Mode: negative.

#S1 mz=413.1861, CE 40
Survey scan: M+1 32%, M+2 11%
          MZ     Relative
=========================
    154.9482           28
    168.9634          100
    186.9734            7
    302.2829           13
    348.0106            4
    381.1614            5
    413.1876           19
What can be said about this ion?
Ranked ion formulas (unconfirmed): C17H33O9S-, score 0.09. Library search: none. Eluted at 16.5 min.

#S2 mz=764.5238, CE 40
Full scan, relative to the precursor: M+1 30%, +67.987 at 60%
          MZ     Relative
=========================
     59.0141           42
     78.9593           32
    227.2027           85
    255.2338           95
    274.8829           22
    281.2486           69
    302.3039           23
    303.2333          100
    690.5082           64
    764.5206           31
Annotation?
Likely formula C43H76NO8P ([M-H]-, ion C43H75NO8P-). Class: Glycerophospholipids. (p = 0.81). Eluted at 16.5 min.
Peaks: 764.5206: precursor; 303.2333: C20H31O2-; 281.2486: C18H33O2-; 255.2338: C16H31O2-; 227.2027: C14H27O2-; 78.9593: O3P-; 59.0141: C2H3O2-

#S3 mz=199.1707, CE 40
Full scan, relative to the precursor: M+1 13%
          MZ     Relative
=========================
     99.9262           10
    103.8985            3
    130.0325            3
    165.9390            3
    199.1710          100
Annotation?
Tentative composition C12H23O2-. Eluted at 16.6 min.

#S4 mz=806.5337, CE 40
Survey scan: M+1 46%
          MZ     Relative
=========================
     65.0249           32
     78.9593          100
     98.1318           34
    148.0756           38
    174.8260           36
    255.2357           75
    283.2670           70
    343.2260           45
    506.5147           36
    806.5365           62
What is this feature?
Tentative composition C45H77NO9P-. This scan alone may not settle the call. Eluted at 16.6 min.

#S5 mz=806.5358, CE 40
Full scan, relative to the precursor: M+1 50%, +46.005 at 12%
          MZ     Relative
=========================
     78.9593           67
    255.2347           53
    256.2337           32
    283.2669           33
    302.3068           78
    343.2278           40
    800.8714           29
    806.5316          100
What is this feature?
A weak lead: PE 40:6;O, C45H78NO9P, [M-H]-. (p = 0.59). Eluted at 16.6 min.
Peaks: 806.5316: precursor; 343.2278: C22H31O3-; 302.3068: C18H40NO2-; 78.9593: O3P-

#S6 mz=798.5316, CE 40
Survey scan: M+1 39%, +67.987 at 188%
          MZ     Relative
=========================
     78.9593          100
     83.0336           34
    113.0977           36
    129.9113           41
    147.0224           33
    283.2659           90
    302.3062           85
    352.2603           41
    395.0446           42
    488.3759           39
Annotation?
Tentative composition C43H77NO10P-. Class: Glycerophospholipids. (p = 0.56). Eluted at 16.6 min.
Peaks: 488.3759: C30H50NO4-; 283.2659: C18H35O2-; 147.0224: C5H8O3P-; 113.0977: C7H13O-; 78.9593: O3P-

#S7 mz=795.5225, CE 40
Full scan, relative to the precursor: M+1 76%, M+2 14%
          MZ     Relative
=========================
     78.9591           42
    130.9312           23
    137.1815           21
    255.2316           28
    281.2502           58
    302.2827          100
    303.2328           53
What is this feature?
Likely formula C44H77O10P ([M-H]-, ion C44H76O10P-). This scan alone may not settle the call. (p = 0.77). Eluted at 16.6 min.
Peaks: 303.2328: C20H31O2-; 281.2502: C18H33O2-; 78.9591: O3P-

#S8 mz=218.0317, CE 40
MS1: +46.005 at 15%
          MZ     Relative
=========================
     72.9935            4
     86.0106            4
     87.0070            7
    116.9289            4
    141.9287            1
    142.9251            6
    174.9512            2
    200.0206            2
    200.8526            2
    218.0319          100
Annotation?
Likely inorganic or metal-containing ion. This scan alone may not settle the call. (p = 0.78). Eluted at 16.6 min.

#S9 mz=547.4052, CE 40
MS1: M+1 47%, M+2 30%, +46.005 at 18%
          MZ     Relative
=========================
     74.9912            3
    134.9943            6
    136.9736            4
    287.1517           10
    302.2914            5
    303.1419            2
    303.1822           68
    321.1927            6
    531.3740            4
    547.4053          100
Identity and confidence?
Ranked ion formulas (unconfirmed): C30H59O6S-, score 0.28. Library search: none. Eluted at 16.6 min.

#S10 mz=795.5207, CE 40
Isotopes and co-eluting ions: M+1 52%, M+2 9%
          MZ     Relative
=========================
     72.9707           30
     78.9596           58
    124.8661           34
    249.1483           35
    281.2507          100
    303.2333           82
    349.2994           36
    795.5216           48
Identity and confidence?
Tentative composition C44H76O10P-. Eluted at 16.6 min.

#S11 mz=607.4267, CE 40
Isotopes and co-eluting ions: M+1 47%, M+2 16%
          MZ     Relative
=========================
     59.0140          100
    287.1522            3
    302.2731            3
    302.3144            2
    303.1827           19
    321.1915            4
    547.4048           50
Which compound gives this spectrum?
Precursor loses C2H4O2 to 547.4048. No formula scored well. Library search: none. Eluted at 16.6 min.

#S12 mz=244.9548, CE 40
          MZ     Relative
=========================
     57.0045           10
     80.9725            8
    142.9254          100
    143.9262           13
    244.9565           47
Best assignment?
Likely inorganic or metal-containing ion. This scan alone may not settle the call. (p = 0.78). Eluted at 16.6 min.

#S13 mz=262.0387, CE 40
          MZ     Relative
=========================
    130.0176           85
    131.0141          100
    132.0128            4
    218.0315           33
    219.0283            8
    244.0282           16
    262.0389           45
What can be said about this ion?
Likely metal adduct ion. (p = 0.60). Eluted at 16.7 min.

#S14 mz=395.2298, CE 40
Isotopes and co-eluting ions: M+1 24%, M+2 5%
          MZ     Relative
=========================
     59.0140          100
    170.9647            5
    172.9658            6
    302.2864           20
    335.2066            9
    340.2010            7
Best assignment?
Ranked ion formulas (unconfirmed): C18H35O9-, score 0.23. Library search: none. Eluted at 16.7 min.

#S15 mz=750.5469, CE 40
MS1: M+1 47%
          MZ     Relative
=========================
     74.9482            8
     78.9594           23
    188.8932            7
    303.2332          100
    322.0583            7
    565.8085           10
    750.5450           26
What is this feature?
Tentative composition C43H77NO7P-. Eluted at 16.7 min.
Peaks: 750.5450: precursor; 303.2332: C20H31O2-; 78.9594: O3P-

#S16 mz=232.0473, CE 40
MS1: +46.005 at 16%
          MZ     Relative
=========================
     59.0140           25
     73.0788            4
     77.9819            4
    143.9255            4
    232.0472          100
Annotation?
Tentative composition C8H10NO7-. This scan alone may not settle the call. (p = 0.69). Eluted at 16.7 min.
Peaks: 232.0472: precursor; 59.0140: C2H3O2-
Ranked candidates for C8H11NO7 [M-H]-: 2,3-diacetyloxy-4-amino-4-oxobutanoic acid, CC(=O)OC(C(N)=O)C(OC(C)=O)C(=O)O 15%; CC(=O)OC1COC2C(O[N+](=O)[O-])COC12 3%; something else 82%

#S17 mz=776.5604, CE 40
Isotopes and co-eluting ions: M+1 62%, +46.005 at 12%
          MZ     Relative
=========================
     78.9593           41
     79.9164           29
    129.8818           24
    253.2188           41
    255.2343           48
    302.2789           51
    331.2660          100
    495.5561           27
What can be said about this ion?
A weak lead: PE O-40:6, C45H80NO7P, [M-H]-. This scan alone may not settle the call. (p = 0.65). Eluted at 16.7 min.
Peaks: 331.2660: C22H35O2-; 255.2343: C16H31O2-; 253.2188: C16H29O2-; 78.9593: O3P-

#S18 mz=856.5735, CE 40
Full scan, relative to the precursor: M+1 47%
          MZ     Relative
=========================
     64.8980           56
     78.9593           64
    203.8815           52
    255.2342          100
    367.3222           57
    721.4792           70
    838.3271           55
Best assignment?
Tentative composition C46H83NO11P-. This scan alone may not settle the call. Eluted at 16.7 min.

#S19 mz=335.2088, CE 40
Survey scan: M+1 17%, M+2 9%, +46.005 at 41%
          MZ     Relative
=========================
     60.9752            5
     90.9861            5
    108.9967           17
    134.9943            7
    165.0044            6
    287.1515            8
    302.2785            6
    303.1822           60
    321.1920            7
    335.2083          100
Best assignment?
Precursor loses CH4O to 303.1822. Ranked ion formulas (unconfirmed): C16H31O7-, score 0.81. If right, neutral C16H32O7, [M-H]-. Assuming C16H31O7-: assigned ions: 321.1920 C15H29O7-, 303.1822 C15H27O6-, 287.1515 C14H23O6-, 165.0044 C4H5O7-, 134.9943 C3H3O6-. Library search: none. Eluted at 16.7 min.

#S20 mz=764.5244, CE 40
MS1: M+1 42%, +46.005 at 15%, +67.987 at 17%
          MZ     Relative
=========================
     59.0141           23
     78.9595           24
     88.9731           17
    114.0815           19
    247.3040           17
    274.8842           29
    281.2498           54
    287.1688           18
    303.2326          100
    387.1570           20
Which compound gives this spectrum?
Tentative composition C43H75NO8P-. This scan alone may not settle the call. Eluted at 16.7 min.

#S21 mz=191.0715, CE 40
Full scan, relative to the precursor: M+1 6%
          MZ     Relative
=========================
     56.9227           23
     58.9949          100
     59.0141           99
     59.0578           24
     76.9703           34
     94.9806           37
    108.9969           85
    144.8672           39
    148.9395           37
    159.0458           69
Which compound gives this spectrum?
Precursor loses CH4O to 159.0458. No formula scored well. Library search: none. Eluted at 16.7 min.

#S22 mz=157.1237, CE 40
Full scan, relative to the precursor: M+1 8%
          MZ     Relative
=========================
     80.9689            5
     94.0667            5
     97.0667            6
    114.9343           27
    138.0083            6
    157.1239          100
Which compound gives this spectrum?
Tentative composition C9H17O2-. Eluted at 16.8 min.

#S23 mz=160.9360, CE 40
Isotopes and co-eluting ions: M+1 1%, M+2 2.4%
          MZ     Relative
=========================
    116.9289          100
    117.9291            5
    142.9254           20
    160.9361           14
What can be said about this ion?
Likely inorganic or metal-containing ion. (p = 0.80). Eluted at 16.8 min.

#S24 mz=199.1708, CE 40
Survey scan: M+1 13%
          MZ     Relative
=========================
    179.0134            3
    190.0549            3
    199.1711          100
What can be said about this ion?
Tentative composition C12H23O2-. This scan alone may not settle the call. Eluted at 16.8 min.

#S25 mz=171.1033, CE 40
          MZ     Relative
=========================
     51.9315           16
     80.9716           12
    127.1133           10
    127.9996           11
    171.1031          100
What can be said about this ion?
Tentative composition C9H15O3-. The spectrum may be mixed. Eluted at 16.8 min.

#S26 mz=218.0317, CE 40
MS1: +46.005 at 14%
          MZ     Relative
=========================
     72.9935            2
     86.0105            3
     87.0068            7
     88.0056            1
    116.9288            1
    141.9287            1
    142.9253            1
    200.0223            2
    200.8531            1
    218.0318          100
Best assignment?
Likely inorganic or metal-containing ion. This scan alone may not settle the call. (p = 0.78). Eluted at 16.8 min.

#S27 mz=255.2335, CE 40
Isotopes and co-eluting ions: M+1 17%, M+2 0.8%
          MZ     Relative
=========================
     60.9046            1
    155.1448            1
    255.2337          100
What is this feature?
Tentative composition C16H31O2-. This scan alone may not settle the call. Eluted at 16.8 min.

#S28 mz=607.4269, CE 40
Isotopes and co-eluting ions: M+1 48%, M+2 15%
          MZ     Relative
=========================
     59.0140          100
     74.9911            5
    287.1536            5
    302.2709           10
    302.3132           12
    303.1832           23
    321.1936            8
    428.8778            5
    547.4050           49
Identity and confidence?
Precursor loses C2H4O2 to 547.4050. No formula scored well. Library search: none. Eluted at 16.8 min.

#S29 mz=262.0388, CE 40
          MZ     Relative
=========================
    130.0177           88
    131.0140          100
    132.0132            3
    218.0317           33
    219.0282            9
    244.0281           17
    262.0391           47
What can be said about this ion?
Likely metal adduct ion. (p = 0.60). Eluted at 16.8 min.

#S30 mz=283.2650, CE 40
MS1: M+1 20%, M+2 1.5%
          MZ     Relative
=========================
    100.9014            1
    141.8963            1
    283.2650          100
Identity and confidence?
Tentative composition C18H35O2-. This scan alone may not settle the call. Eluted at 16.8 min.

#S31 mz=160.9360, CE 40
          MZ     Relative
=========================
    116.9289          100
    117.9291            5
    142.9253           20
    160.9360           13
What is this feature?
Likely inorganic or metal-containing ion. (p = 0.80). Eluted at 16.9 min.

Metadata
Organism or sample type: Mus musculus
Instrument: Thermo Q Exactive HF hybrid Orbitrap
Study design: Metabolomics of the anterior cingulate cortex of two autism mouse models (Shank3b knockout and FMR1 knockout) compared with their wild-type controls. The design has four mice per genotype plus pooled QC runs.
Run details: material: anterior cingulate cortex; genotype: wild type; strain: FVB129 (wild-type control for FMR1); treatment: WT; chromatography: Reversed phase; Thermo Hypersil GOLD aQ (100 x 2.1mm,1.9um)
Study: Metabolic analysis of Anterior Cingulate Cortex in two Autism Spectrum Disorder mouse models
